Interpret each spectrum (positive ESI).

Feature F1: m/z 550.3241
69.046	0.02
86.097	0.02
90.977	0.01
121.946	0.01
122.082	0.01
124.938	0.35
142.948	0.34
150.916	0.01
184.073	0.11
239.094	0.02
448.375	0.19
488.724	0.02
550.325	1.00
By mass alone: 86.097 C5H12N+, 69.046 C3H5N2+. Formula: undetermined. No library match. It comes off at 28.5 min.

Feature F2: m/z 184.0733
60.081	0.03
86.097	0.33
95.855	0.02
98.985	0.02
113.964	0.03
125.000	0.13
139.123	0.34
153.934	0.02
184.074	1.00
The ion is C5H15NO4P+. Likely class: Organic phosphoric acids and derivatives. Possibly formed in the source. It comes off at 28.5 min.
Fragment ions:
- 98.985 H4O4P+ (C5H11N lost)
- 86.097 C5H12N+ (H3PO4 lost)
- 60.081 C3H10N+

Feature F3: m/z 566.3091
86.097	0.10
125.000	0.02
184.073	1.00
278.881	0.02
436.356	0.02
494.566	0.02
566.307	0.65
By mass alone: 86.097 C5H12N+. Formula candidates: C28H49KNO8+ (71% of fragment height); C31H45NNaO7+ (64% of fragment height). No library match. It comes off at 28.5 min.

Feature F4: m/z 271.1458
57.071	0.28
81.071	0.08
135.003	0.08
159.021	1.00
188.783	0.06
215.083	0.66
Likely formula C14H23O3P ([M+H]+, ion C14H24O3P+). Likely class: Benzene and substituted derivatives. It comes off at 28.6 min.
Candidates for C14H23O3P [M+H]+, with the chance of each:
- (2,4-ditert-butylphenyl) dihydrogen phosphite, CC(C)(C)c1ccc(OP(O)O)c(C(C)(C)C)c1 (0.19)
- something else (0.81)
Fragment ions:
- 215.083 C10H16O3P+ (C4H8 lost)
- 159.021 C6H8O3P+
- 81.071 C6H9+
- 57.071 C4H9+

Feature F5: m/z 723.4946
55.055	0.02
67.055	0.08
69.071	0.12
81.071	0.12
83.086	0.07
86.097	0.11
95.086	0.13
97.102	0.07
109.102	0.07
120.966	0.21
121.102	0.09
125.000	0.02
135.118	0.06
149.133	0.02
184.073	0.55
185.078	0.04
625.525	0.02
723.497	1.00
By mass alone: 135.118 C10H15+, 121.102 C9H13+, 109.102 C8H13+, 97.102 C7H13+, 95.086 C7H11+, 86.097 C5H12N+, 83.086 C6H11+, 81.071 C6H9+, 69.071 C5H9+. Formula: undetermined. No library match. It comes off at 28.7 min.

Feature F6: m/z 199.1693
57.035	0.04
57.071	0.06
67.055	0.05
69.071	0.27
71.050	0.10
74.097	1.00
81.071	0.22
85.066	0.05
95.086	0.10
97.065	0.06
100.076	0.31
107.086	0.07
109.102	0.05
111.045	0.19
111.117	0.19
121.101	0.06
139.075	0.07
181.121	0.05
Likely formula C12H22O2 ([M+H]+, ion C12H23O2+). Some main peaks are unassigned, so the spectrum may be mixed. It comes off at 28.7 min.

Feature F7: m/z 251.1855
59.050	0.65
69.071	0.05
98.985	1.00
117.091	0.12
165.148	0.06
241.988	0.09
The ion is C12H27O5+. Some main peaks are unassigned, so the spectrum may be mixed. It comes off at 28.7 min.

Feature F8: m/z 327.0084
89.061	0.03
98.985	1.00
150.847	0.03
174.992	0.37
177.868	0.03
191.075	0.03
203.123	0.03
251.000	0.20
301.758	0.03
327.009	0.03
Tentative composition C9H19Cl3O4P+. It comes off at 28.7 min.

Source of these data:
Mass spectrometer: Q Exactive
Method: reverse phase LC, Q Exactive, positive mode
Run type: standard
Material: lipid standard mix
Title: MetaboLights MTBLS378 - GNPS FDR-controlled metabolite annotation for high-resolution imaging mass spectrometry imaging MS (LC-MS assay)
MassIVE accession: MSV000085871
